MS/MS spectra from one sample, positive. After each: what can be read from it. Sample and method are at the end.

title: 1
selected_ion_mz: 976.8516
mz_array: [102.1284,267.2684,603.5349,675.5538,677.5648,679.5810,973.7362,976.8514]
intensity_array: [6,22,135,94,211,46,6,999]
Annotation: Tentative composition C60H114NO8+. Elutes at 10.7 min.

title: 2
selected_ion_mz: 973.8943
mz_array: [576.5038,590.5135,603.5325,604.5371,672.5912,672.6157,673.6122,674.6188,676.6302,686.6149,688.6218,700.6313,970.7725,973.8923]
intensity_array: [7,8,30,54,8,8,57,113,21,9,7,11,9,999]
ion: [null,"C37H68NO4+",null,null,"C43H78NO4+","C40H82NO6+",null,null,null,null,"C44H82NO4+",null,null,"C61H117N2O6+ precursor"]
Annotation: Tentative composition C61H117N2O6+. This ion alone may not settle the call. (p = 0.67). Elutes at 11.2 min.

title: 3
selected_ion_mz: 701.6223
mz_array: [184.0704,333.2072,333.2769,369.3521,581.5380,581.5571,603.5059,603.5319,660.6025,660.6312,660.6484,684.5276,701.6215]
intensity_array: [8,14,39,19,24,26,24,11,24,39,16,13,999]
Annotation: A weak lead: CE 22:4, C49H80O2, [M+H]+. Elutes at 11.3 min.

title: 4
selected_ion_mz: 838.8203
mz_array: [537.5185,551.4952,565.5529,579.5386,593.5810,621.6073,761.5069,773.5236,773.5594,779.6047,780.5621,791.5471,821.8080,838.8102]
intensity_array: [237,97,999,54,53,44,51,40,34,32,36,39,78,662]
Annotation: No formula scored well. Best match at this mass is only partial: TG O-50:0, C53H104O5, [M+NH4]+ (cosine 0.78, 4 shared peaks). Elutes at 11.2 min.

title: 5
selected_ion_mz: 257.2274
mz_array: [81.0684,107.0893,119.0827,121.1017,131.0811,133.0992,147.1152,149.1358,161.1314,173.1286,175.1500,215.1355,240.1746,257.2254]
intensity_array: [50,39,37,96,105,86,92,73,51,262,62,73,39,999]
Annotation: Tentative composition C19H29+. This spectrum alone may not be enough to confirm it. Elutes at 10.7 min.

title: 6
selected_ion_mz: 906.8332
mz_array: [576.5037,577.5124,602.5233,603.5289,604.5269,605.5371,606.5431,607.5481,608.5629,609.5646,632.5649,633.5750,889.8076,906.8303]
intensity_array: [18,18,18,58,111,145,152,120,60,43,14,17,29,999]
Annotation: Neutral losses: NH3 to 889.8076. No formula scored well. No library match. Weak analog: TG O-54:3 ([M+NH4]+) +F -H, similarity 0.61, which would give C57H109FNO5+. Elutes at 10.7 min.

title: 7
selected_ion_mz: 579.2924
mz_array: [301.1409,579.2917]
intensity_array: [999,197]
ion: ["C16H22NaO4+","C32H44NaO8+ precursor"]
Annotation: Tentative composition C32H44NaO8+. This scan alone may not settle the call. (p = 0.80). Elutes at 11.1 min.

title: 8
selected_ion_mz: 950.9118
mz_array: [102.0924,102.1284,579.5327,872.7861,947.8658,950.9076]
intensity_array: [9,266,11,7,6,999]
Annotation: Tentative composition C60H120NO6+. (p = 0.77). Elutes at 10.9 min.

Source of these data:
Sample: method: positive mode QTOF; run type: pooled QC
Project: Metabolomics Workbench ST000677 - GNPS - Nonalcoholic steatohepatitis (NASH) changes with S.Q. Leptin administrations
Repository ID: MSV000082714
